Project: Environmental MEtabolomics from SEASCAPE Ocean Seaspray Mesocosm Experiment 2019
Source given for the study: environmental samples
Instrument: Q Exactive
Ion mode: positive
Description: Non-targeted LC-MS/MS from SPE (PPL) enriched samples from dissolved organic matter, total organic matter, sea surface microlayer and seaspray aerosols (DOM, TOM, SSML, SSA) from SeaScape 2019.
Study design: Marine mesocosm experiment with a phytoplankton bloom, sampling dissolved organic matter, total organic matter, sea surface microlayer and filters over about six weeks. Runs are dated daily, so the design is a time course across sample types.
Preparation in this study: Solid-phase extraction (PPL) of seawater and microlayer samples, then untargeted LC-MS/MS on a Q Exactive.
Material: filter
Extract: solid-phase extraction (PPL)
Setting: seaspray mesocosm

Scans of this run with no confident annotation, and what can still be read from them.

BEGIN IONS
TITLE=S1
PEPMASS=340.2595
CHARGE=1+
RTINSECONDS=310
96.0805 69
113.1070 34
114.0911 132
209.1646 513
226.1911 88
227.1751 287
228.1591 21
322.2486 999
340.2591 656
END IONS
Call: Likely O=C1CCCCCNC(=O)CCCCCNC(=O)CCCCCN1 (C18H33N3O3, [M+H]+).
Chance of each structure for C18H33N3O3 [M+H]+: O=C1CCCCCNC(=O)CCCCCNC(=O)CCCCCN1 (0.74) | something else (0.26)
Fragment ions: 340.2591 = C18H34N3O3+ precursor | 322.2486 = C18H32N3O2+ loss of H2O | 227.1751 = C12H23N2O2+ loss of C6H11NO | 226.1911 = C12H24N3O+ loss of C6H10O2 | 209.1646 = C12H21N2O+ loss of C6H13NO2 | 114.0911 = C6H12NO+ | 96.0805 = C6H10N+

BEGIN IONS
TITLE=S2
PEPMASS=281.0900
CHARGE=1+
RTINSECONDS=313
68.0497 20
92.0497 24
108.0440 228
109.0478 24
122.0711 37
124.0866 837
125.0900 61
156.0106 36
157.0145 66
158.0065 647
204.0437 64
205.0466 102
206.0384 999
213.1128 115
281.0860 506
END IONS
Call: Low-mass fragments fit 124.0866 C6H10N3+, 108.0440 C6H6NO+.

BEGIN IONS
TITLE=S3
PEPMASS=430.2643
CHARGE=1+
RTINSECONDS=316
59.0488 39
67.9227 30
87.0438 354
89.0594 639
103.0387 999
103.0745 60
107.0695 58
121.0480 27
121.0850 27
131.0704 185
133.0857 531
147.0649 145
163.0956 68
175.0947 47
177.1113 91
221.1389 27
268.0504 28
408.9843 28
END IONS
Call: Tentatively CCOC(=O)COCCOCCOCCOCCOCCOCCOCCO (C18H36O10, [M+NH4]+). Class: Carboxylic acids and derivatives.
Chance of each structure for C18H36O10 [M+NH4]+: CCOC(=O)COCCOCCOCCOCCOCCOCCOCCO (0.70) | COC(=O)CCOCCOCCOCCOCCOCCOCCOCCO (0.05) | something else (0.25)
Fragment ions: 177.1113 = C8H17O4+ | 163.0956 = C7H15O4+ | 147.0649 = C6H11O4+ | 133.0857 = C6H13O3+ | 131.0704 = C6H11O3+ | 107.0695 = C4H11O3+ | 103.0745 = C5H11O2+ | 103.0387 = C4H7O3+ | 89.0594 = C4H9O2+ | 87.0438 = C4H7O2+

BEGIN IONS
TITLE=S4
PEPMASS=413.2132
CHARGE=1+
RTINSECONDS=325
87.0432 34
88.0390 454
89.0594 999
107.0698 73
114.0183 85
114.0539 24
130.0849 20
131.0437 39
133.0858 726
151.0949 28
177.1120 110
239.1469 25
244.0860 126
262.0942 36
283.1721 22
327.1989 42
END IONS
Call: Best ion formula, uncertain: C16H33N2O10+.
Chance of each structure for C16H32N2O10 [M+H]+: NC(=O)NC(=O)OCCOCCOCCOCCOCCOCCOCCO (in silico) (0.16) | something else (0.84)
Fragment ions: 177.1120 = C8H17O4+ | 133.0858 = C6H13O3+ | 114.0183 = C4H4NO3+ | 107.0698 = C4H11O3+ | 89.0594 = C4H9O2+ | 88.0390 = C3H6NO2+

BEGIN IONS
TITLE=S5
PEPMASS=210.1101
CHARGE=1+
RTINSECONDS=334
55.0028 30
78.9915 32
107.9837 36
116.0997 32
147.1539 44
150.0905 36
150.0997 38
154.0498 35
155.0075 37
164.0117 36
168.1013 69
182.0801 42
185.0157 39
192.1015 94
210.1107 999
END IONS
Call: Best ion formula, uncertain: C9H17NNaO3+. Another ion of the same compound would help confirm this.

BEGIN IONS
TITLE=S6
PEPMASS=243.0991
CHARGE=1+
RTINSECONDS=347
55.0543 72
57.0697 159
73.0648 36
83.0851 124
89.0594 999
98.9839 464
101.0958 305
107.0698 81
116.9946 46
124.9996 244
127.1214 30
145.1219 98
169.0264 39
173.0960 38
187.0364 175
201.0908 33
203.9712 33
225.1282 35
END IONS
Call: Tentatively 2-(2-butoxyethoxy)ethyl dihydrogen phosphate, CCCCOCCOCCOP(=O)(O)O (C8H19O6P, [M+H]+).
Chance of each structure for C8H19O6P [M+H]+: 2-(2-butoxyethoxy)ethyl dihydrogen phosphate, CCCCOCCOCCOP(=O)(O)O (0.67) | something else (0.33)
Fragment ions: 187.0364 = C4H12O6P+ loss of C4H8 | 145.1219 = C8H17O2+ loss of H3PO4 | 124.9996 = C2H6O4P+ loss of C6H14O2 | 107.0698 = C4H11O3+ loss of C4H9O3P | 101.0958 = C6H13O+ loss of C2H7O5P | 98.9839 = H4O4P+ loss of C8H16O2 | 89.0594 = C4H9O2+ loss of C4H11O4P | 83.0851 = C6H11+ loss of C2H9O6P | 57.0697 = C4H9+ loss of C4H11O6P | 55.0543 = C4H7+ loss of C4H13O6P

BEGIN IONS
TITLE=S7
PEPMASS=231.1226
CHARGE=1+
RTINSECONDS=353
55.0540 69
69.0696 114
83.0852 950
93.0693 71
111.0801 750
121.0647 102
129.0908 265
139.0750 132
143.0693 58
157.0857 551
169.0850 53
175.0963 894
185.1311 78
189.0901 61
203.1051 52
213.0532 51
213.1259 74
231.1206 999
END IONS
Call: Candidate ion formulas, none certain: C11H19O5+ (73% of fragment height). The first would be C11H18O5 as [M+H]+. If C11H19O5+: main product ions: 175.0963 C8H15O4+, 169.0850 C9H13O3+, 157.0857 C8H13O3+, 143.0693 C7H11O3+, 139.0750 C8H11O2+, 129.0908 C7H13O2+, 121.0647 C8H9O+, 111.0801 C7H11O+, 93.0693 C7H9+, 83.0852 C6H11+, 69.0696 C5H9+, 55.0540 C4H7+. Precursor loses C6H10O5 to 69.0696.

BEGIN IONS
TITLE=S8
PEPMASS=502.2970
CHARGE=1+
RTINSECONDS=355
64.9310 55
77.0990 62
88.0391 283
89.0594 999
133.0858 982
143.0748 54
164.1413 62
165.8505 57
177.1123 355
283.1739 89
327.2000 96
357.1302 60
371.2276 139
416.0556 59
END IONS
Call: Candidate ion formulas, none certain: C23H45NNaO9+ (71% of fragment height). Low-mass fragments fit 133.0858 C6H13O3+, 89.0594 C4H9O2+, 88.0391 C3H6NO2+. Possible markers: 133.0858 (polyethylene glycol unit), 89.0594 (polyethylene glycol unit).

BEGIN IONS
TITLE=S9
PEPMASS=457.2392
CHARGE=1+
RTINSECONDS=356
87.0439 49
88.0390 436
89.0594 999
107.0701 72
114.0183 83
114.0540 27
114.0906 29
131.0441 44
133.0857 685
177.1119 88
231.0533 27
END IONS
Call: Candidate ion formulas, none certain: C18H37N2O11+ (71% of fragment height). Low-mass fragments fit 133.0857 C6H13O3+, 114.0183 C4H4NO3+, 107.0701 C4H11O3+, 89.0594 C4H9O2+, 88.0390 C3H6NO2+. Possible markers: 133.0857 (polyethylene glycol unit), 89.0594 (polyethylene glycol unit).

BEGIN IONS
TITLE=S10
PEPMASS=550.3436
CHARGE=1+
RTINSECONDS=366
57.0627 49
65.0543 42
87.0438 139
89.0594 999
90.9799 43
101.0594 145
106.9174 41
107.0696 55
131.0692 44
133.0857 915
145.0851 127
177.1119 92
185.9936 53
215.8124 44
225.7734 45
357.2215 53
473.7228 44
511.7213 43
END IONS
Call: [M+NH4]+ of C23H48O13; a weak lead is OCCOCCOCCOCC(COCCOCCO)(COCCOCCO)COCCOCCO or something close to it.
Fragment ions: 177.1119 = C8H17O4+ | 145.0851 = C7H13O3+ | 133.0857 = C6H13O3+ | 131.0692 = C6H11O3+ | 107.0696 = C4H11O3+ | 101.0594 = C5H9O2+ | 89.0594 = C4H9O2+ | 87.0438 = C4H7O2+

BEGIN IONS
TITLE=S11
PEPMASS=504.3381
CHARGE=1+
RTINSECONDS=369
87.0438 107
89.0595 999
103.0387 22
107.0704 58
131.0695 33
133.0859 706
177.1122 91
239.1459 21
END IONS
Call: Tentatively CCOCCOCCOCCOCCOCCOCCOCCOCCOCCOCCO (C22H46O11, [M+NH4]+).
Chance of each structure for C22H46O11 [M+NH4]+: CCOCCOCCOCCOCCOCCOCCOCCOCCOCCOCCO (0.63) | OCCOCCOCCOCCOCCCCOCCOCCOCCOCCOCCO (0.03) | something else (0.34)
Fragment ions: 177.1122 = C8H17O4+ | 133.0859 = C6H13O3+ | 107.0704 = C4H11O3+ | 89.0595 = C4H9O2+ | 87.0438 = C4H7O2+

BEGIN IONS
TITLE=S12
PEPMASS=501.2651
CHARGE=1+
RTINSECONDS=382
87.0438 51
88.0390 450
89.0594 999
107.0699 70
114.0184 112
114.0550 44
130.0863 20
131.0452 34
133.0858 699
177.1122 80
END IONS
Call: Candidate ion formulas, none certain: C20H41N2O12+ (98% of fragment height). Low-mass fragments fit 133.0858 C6H13O3+, 114.0184 C4H4NO3+, 107.0699 C4H11O3+, 89.0594 C4H9O2+, 88.0390 C3H6NO2+, 87.0438 C4H7O2+. Possible markers: 133.0858 (polyethylene glycol unit), 89.0594 (polyethylene glycol unit).

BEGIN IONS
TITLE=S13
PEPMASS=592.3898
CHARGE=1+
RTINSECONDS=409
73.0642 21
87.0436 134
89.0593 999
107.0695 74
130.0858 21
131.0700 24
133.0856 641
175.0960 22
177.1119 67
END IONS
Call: Likely formula C26H54O13 ([M+NH4]+, ion C26H58NO13+). Class: Organooxygen compounds.
Chance of each structure for C26H54O13 [M+NH4]+: CCOCCOCCOCCOCCOCCOCCOCCOCCOCCOCCOCCOCCO (0.43) | OCCOCCOCCOCCOCCOCCCCOCCOCCOCCOCCOCCOCCO (0.05) | something else (0.52)
Fragment ions: 177.1119 = C8H17O4+ | 133.0856 = C6H13O3+ | 107.0695 = C4H11O3+ | 89.0593 = C4H9O2+ | 87.0436 = C4H7O2+

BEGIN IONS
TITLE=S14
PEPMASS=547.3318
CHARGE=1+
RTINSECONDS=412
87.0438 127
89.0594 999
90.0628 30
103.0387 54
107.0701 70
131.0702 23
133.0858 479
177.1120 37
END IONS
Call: Likely dodecaethylene glycol, OCCOCCOCCOCCOCCOCCOCCOCCOCCOCCOCCOCCO (C24H50O13, [M+H]+). Class: Organooxygen compounds.
Chance of each structure for C24H50O13 [M+H]+: dodecaethylene glycol, OCCOCCOCCOCCOCCOCCOCCOCCOCCOCCOCCOCCO (0.84) | something else (0.16)
Fragment ions: 133.0858 = C6H13O3+ (*CCOCCOCCO) | 107.0701 = C4H11O3+ (*OCCOCCO) | 103.0387 = C4H7O3+ | 89.0594 = C4H9O2+ (*CCOCCO) | 87.0438 = C4H7O2+

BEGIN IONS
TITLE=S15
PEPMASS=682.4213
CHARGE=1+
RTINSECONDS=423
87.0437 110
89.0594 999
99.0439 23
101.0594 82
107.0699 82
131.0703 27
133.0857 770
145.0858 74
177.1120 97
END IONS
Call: Likely formula C29H60O16 ([M+NH4]+, ion C29H64NO16+).
Chance of each structure for C29H60O16 [M+NH4]+: OCCOCCOCCOCCOCCOCCOCCOCC(O)COCCOCCOCCOCCOCCOCCO (in silico) (0.09) | COC(O)COCCOCCOCCOCCOCCOCCOCCOCCOCCOCCOCCOCCOCCO (0.05) | OCCOCCOCCOCCOCCOCCOCC(O)CC(O)COCCOCCOCCOCCOCCOCCO (in silico) (0.03) | something else (0.83)
Fragment ions: 177.1120 = C8H17O4+ | 145.0858 = C7H13O3+ | 133.0857 = C6H13O3+ | 107.0699 = C4H11O3+ | 101.0594 = C5H9O2+ | 89.0594 = C4H9O2+ | 87.0437 = C4H7O2+

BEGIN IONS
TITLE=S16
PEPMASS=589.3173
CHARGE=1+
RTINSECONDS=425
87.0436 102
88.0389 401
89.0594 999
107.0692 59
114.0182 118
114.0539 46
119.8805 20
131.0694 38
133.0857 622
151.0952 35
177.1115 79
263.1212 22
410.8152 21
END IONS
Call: Low-mass fragments fit 133.0857 C6H13O3+, 114.0182 C4H4NO3+, 89.0594 C4H9O2+, 88.0389 C3H6NO2+, 87.0436 C4H7O2+. Possible markers: 133.0857 (polyethylene glycol unit), 89.0594 (polyethylene glycol unit).

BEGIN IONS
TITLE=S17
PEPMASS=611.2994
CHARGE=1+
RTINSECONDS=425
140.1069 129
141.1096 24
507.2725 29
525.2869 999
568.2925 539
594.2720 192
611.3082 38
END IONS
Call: Candidate ion formulas, none certain: C30H47N2O9S+ (74% of fragment height). If C30H47N2O9S+: fragments: 594.2720 C30H44NO9S+, 568.2925 C29H46NO8S+, 525.2869 C28H45O7S+, 140.1069 C8H14NO+. Precursor loses NH3 to 594.2720, HNCO to 568.2925.

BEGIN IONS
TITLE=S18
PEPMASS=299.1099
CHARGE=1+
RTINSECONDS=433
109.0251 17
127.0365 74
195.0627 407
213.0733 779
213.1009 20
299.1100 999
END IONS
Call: Likely 3R-[3R-(3R-Hydroxybutyryloxy)-butyryloxy)buteric acid, CC(O)CC(=O)OC(C)CC(=O)OC(C)CC(=O)O (C12H20O7, [M+Na]+).
Chance of each structure for C12H20O7 [M+Na]+: 3R-[3R-(3R-Hydroxybutyryloxy)-butyryloxy)buteric acid, CC(O)CC(=O)OC(C)CC(=O)OC(C)CC(=O)O (0.71) | something else (0.29)
Fragment ions: 299.1100 = C12H20NaO7+ precursor | 213.0733 = C8H14NaO5+ loss of C4H6O2 | 195.0627 = C8H12NaO4+ loss of C4H8O3 | 127.0365 = C4H8NaO3+ loss of C8H12O4

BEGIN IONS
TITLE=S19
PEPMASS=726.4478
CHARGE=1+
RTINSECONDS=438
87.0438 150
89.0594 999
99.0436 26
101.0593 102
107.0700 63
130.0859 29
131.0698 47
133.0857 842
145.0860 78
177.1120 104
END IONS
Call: Likely formula C31H64O17 ([M+NH4]+, ion C31H68NO17+). Class: Glycerolipids.
Chance of each structure for C31H64O17 [M+NH4]+: OCCOCCOCCOCCOCCOCCOCCOCC(O)COCCOCCOCCOCCOCCOCCOCCO (in silico) (0.07) | OCCOCCOCCOCCOCCOCCOCCOCCOCC(O)COCCOCCOCCOCCOCCOCCO (in silico) (0.03) | something else (0.90)
Fragment ions: 177.1120 = C8H17O4+ | 145.0860 = C7H13O3+ | 133.0857 = C6H13O3+ | 131.0698 = C6H11O3+ | 107.0700 = C4H11O3+ | 101.0593 = C5H9O2+ | 89.0594 = C4H9O2+ | 87.0438 = C4H7O2+

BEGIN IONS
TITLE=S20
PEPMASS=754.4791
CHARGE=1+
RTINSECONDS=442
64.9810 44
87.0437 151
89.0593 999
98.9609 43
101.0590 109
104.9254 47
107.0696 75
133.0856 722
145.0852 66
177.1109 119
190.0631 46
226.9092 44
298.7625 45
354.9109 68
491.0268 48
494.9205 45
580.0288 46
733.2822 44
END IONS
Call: Low-mass fragments fit 145.0852 C7H13O3+, 133.0856 C6H13O3+, 107.0696 C4H11O3+, 101.0590 C5H9O2+, 89.0593 C4H9O2+, 87.0437 C4H7O2+. Possible markers: 133.0856 (polyethylene glycol unit), 89.0593 (polyethylene glycol unit).

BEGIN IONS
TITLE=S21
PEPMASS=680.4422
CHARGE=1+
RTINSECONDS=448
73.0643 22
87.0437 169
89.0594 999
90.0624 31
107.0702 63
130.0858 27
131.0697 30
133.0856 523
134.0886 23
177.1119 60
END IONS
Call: Likely formula C30H62O15 ([M+NH4]+, ion C30H66NO15+).
Chance of each structure for C30H62O15 [M+NH4]+: CCOCCOCCOCCOCCOCCOCCOCCOCCOCCOCCOCCOCCOCCOCCO (0.43) | OCCOCCOCCOCCOCCOCCOCCCCOCCOCCOCCOCCOCCOCCOCCO (0.17) | something else (0.40)
Fragment ions: 177.1119 = C8H17O4+ | 133.0856 = C6H13O3+ | 107.0702 = C4H11O3+ | 89.0594 = C4H9O2+ | 87.0437 = C4H7O2+

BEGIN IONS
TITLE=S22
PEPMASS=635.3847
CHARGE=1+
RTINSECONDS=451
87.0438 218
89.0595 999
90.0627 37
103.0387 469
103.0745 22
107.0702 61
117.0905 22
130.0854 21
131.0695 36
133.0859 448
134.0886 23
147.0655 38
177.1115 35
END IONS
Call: Tentatively HO-PEG14-OH, OCCOCCOCCOCCOCCOCCOCCOCCOCCOCCOCCOCCOCCOCCO (C28H58O15, [M+H]+).
Chance of each structure for C28H58O15 [M+H]+: HO-PEG14-OH, OCCOCCOCCOCCOCCOCCOCCOCCOCCOCCOCCOCCOCCOCCO (0.59) | something else (0.41)
Fragment ions: 133.0859 = C6H13O3+ | 107.0702 = C4H11O3+ | 103.0387 = C4H7O3+ | 89.0595 = C4H9O2+ | 87.0438 = C4H7O2+

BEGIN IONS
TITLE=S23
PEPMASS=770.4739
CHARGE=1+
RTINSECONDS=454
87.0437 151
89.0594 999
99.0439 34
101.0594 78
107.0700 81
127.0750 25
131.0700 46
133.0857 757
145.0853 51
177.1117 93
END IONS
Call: Likely formula C33H68O18 ([M+NH4]+, ion C33H72NO18+).
Chance of each structure for C33H68O18 [M+NH4]+: OCCOCCOCCOCCOCCOCC(COCCOCCOCCOCCOCCO)OCCOCCOCCOCCOCCO (0.13) | something else (0.87)
Fragment ions: 177.1117 = C8H17O4+ | 145.0853 = C7H13O3+ | 133.0857 = C6H13O3+ | 131.0700 = C6H11O3+ | 107.0700 = C4H11O3+ | 101.0594 = C5H9O2+ | 89.0594 = C4H9O2+ | 87.0437 = C4H7O2+

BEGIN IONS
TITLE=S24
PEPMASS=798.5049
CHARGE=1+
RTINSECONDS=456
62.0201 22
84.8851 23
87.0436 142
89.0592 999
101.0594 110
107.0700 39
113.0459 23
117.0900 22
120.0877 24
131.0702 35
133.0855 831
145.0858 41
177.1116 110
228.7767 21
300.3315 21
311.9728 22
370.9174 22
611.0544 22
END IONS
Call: Best ion formula, uncertain: C35H76NO18+.
Chance of each structure for C35H72O18 [M+NH4]+: COCCOCCOCCOCCOCCOCCOCCOCCOCCOCCOCCOCCOCCOCCOCCOCCOCCO (0.17) | OCCOCCOCCOCCOCCOCCOCCOCCOCCCOCCOCCOCCOCCOCCOCCOCCOCCO (in silico) (0.04) | something else (0.79)
Fragment ions: 177.1116 = C8H17O4+ | 145.0858 = C7H13O3+ | 133.0855 = C6H13O3+ | 101.0594 = C5H9O2+ | 89.0592 = C4H9O2+ | 87.0436 = C4H7O2+

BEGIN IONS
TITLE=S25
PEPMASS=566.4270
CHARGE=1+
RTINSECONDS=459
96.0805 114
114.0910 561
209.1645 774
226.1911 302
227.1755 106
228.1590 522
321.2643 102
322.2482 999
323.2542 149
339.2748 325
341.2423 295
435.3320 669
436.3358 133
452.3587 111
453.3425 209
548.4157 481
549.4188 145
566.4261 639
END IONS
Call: Best ion formula, uncertain: C30H56N5O5+.
Chance of each structure for C30H55N5O5 [M+H]+: O=C1CCCCCNC(=O)CCCCCNC(=O)CCCCCNC(=O)CCCCCNC(=O)CCCCCN1 (0.11) | N#CCCCCCNC(=O)CCCCCNC(=O)CCCCCNC(=O)CCCCCNC(=O)CCCCCO (in silico) (0.07) | something else (0.82)
Fragment ions: 566.4261 = C30H56N5O5+ precursor | 548.4157 = C30H54N5O4+ loss of H2O | 453.3425 = C24H45N4O4+ loss of C6H11NO | 452.3587 = C24H46N5O3+ loss of C6H10O2 | 435.3320 = C24H43N4O3+ loss of C6H13NO2 | 341.2423 = C18H33N2O4+ | 339.2748 = C18H35N4O2+ | 322.2482 = C18H32N3O2+ | 321.2643 = C18H33N4O+ | 228.1590 = C12H22NO3+ | 227.1755 = C12H23N2O2+ | 226.1911 = C12H24N3O+ | 209.1645 = C12H21N2O+ | 114.0910 = C6H12NO+ | 96.0805 = C6H10N+
